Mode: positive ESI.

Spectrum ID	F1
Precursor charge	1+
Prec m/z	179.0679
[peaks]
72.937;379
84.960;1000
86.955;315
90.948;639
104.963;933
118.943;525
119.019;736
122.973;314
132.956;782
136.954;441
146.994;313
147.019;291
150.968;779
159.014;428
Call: Unknown. Eluted at 345 s.

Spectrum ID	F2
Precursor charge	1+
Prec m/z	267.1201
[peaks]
84.960;24
123.041;55 [C5H8NaO2+]
179.069;15
179.104;168 [C9H16NaO2+]
191.068;20 [C9H12NaO3+]
192.911;23
204.980;16
209.078;259 [C9H14NaO4+]
220.905;25
221.117;38
222.996;19
249.110;42 [C12H18NaO4+]
253.006;14
267.121;1000 [C12H20NaO5+ precursor]
Call: Tentative composition C12H20NaO5+. This scan alone may not settle the call. (p = 0.77). Eluted at 346 s.

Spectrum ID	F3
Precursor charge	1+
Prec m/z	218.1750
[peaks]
62.060;21 [C2H8NO+]
69.070;17 [C5H9+]
84.959;9
97.101;9 [C7H13+]
121.102;9
172.948;10
175.001;23
182.154;123 [C11H20NO+]
187.000;22
190.994;24
191.059;9
200.164;217 [C11H22NO2+]
205.011;150
218.175;1000 [C11H24NO3+ precursor]
Call: [M+H]+ of C11H23NO3; a weak lead is 9-(2-hydroxyethylamino)nonanoic acid, O=C(O)CCCCCCCCNCCO or something close to it. (p = 0.50). Eluted at 348 s.
Structure candidates for C11H23NO3 [M+H]+, most likely first: 9-(2-hydroxyethylamino)nonanoic acid, O=C(O)CCCCCCCCNCCO, p=0.40; other, p=0.60

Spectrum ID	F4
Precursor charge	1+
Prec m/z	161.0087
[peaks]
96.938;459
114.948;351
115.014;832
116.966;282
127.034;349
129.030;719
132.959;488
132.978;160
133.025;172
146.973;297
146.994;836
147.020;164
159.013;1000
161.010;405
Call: Mass differences fit C2H4 to 132.978. Eluted at 348 s.

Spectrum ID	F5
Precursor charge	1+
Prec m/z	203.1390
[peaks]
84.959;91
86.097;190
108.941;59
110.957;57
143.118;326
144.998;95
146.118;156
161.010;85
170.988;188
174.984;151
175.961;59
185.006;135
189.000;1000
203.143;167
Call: Ion formula C9H19N2O3+; adduct and structure open. This scan alone may not settle the call. Some main peaks are unassigned, so the spectrum may be mixed. Eluted at 350 s.

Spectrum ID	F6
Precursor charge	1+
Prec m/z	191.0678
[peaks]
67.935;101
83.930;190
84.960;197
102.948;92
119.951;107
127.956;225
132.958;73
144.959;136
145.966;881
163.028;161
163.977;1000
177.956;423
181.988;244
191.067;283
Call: Likely inorganic or metal-containing ion. (p = 0.80). Eluted at 354 s.

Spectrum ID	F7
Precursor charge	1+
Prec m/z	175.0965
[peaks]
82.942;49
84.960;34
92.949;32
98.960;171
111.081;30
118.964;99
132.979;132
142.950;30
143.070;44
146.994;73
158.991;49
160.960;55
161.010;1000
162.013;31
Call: Tentative composition C8H15O4+. May be an in-source fragment. Some main peaks are unassigned, so the spectrum may be mixed. Eluted at 362 s.

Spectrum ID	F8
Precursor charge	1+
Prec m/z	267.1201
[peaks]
84.959;14
123.041;41 [C5H8NaO2+]
179.104;102 [C9H16NaO2+]
191.068;19 [C9H12NaO3+]
203.104;16
204.983;9
209.078;441 [C9H14NaO4+]
210.082;15
217.902;13
220.905;18
221.116;19 [C11H18NaO3+]
222.993;17
249.110;43 [C12H18NaO4+]
267.121;1000 [C12H20NaO5+ precursor]
Call: C12H20NaO5+; most likely C12H20O5 as [M+Na]+. No structure assigned. (p = 0.90). Eluted at 371 s.

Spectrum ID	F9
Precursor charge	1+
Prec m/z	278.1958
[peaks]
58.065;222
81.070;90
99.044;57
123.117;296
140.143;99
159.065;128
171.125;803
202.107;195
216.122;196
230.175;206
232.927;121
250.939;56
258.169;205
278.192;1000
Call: Tentative formulas, best first: C13H28NO5+, score 0.90. Assuming C13H28NO5+: assigned ions: 230.175 C12H24NO3+, 216.122 C10H18NO4+, 140.143 C9H18N+, 123.117 C9H15+, 99.044 C5H7O2+, 81.070 C6H9+, 58.065 C3H8N+. Eluted at 378 s.

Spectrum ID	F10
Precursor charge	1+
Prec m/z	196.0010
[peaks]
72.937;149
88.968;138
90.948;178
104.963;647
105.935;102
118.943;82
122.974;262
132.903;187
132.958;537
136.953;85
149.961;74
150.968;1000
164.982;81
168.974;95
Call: Likely inorganic or metal-containing ion. (p = 0.80). Eluted at 379 s.

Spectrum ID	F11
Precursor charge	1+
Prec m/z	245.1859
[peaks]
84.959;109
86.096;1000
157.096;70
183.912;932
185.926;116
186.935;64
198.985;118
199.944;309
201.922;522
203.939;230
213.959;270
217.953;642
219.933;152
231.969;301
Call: Tentative composition C12H25N2O3+. This spectrum alone may not be enough to confirm it. Eluted at 389 s.

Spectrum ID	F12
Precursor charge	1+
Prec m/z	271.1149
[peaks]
83.010;86 [C2H4NaO2+]
84.960;179
123.041;252 [C5H8NaO2+]
125.021;159 [C4H6NaO3+]
137.058;151 [C6H10NaO2+]
197.079;838 [C8H14NaO4+]
200.917;156
201.914;93
224.902;64
228.913;96
242.906;61
256.905;217
257.907;171
271.114;1000 [C11H20NaO6+ precursor]
Call: Tentative composition C11H20NaO6+. This spectrum alone may not be enough to confirm it. (p = 0.64). Eluted at 401 s.

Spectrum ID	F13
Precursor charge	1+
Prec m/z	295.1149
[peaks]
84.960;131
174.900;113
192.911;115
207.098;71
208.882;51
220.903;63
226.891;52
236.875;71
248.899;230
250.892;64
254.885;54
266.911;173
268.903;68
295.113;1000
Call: Not annotated. Eluted at 406 s.

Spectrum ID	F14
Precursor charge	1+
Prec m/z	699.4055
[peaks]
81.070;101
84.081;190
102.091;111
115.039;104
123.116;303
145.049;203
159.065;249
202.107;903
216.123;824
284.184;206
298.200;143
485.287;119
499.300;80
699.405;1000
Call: No annotation. Eluted at 410 s.

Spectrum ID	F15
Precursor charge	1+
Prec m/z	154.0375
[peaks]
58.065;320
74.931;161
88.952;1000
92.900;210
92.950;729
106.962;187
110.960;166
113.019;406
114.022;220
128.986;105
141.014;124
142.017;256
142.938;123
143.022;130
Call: Unassigned. Eluted at 419 s.

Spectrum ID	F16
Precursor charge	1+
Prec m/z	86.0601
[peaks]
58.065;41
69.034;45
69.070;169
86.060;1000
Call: C4H8NO+; most likely C4H7NO as [M+H]+. No structure assigned. Eluted at 419 s.

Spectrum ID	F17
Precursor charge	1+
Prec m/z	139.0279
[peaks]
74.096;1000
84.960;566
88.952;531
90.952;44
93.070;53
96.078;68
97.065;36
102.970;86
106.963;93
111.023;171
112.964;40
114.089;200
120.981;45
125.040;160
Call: Unknown. Eluted at 423 s.

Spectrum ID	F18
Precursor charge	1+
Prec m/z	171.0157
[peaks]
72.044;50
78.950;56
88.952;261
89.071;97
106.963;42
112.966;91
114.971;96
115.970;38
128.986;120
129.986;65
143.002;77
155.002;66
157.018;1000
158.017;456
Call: Unassigned. Eluted at 433 s.

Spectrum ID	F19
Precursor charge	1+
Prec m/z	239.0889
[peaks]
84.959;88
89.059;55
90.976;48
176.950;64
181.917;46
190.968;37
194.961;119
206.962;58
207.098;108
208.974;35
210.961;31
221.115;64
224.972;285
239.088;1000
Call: Unknown. Eluted at 439 s.

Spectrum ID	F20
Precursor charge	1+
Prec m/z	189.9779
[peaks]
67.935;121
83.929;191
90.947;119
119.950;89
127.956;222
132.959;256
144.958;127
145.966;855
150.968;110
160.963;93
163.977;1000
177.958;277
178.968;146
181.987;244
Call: Likely inorganic or metal-containing ion. (p = 0.65). Eluted at 440 s.

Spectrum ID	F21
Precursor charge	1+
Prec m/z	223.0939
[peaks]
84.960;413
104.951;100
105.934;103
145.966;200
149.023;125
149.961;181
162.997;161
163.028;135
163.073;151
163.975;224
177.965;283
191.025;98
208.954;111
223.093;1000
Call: Mass differences fit C2H4O2 to 163.073. Eluted at 445 s.

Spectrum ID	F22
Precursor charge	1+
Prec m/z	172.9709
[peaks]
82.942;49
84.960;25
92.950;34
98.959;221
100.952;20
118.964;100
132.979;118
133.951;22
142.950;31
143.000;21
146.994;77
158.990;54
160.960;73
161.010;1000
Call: Likely inorganic or metal-containing ion. (p = 0.80). Eluted at 446 s.

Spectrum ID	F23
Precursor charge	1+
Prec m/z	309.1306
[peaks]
90.977;227
159.065;73 [C7H11O4+]
163.073;91 [C8H12NaO2+]
169.047;106 [C6H10NaO4+]
181.047;210 [C7H10NaO4+]
218.868;121
241.067;1000 [C9H14NaO6+]
242.071;72
251.090;40
262.927;85
263.902;74
277.919;56
294.918;46
309.129;780 [C14H22NaO6+ precursor]
Call: Tentative composition C14H22NaO6+. (p = 0.80). Eluted at 447 s.

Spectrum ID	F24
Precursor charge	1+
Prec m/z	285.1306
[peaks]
68.903;52
84.960;237
123.042;413 [C5H8NaO2+]
137.058;131
159.064;87 [C7H11O4+]
187.010;73
197.079;466 [C8H14NaO4+]
211.095;204 [C11H15O4+]
238.946;59
242.928;278
256.885;107
260.943;61
285.132;1000 [C12H22NaO6+ precursor]
Call: C12H22NaO6+; most likely C12H22O6 as [M+Na]+. No structure assigned. (p = 0.71). Eluted at 448 s.

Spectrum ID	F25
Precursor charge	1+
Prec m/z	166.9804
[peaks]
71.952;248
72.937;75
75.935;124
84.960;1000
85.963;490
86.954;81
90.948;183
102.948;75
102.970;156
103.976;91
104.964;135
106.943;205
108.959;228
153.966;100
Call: Likely inorganic or metal-containing ion. (p = 0.80). Eluted at 449 s.

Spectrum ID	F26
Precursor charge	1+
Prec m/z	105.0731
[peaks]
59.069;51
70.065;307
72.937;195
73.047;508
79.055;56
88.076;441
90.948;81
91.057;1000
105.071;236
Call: Mass differences fit CH4O to 73.047. Eluted at 451 s.

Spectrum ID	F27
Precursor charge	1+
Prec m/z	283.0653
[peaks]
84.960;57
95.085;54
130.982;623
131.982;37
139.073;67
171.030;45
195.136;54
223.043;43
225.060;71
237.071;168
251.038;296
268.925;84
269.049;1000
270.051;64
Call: Mass differences fit CH4O to 251.038. Eluted at 457 s.

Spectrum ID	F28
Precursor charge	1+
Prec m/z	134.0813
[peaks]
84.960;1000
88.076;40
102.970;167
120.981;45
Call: Tentative composition C5H12NO3+. This spectrum alone may not be enough to confirm it. Some main peaks are unassigned, so the spectrum may be mixed. Eluted at 469 s.

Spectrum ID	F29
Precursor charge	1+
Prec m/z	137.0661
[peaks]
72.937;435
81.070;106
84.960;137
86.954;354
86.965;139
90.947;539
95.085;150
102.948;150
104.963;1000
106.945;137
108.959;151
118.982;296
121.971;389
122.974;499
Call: Likely inorganic or metal-containing ion. (p = 0.80). Eluted at 473 s.

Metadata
Organism: Mus musculus
Mass spectrometer: Q Exactive HF
Material: pancreatic islets
Study: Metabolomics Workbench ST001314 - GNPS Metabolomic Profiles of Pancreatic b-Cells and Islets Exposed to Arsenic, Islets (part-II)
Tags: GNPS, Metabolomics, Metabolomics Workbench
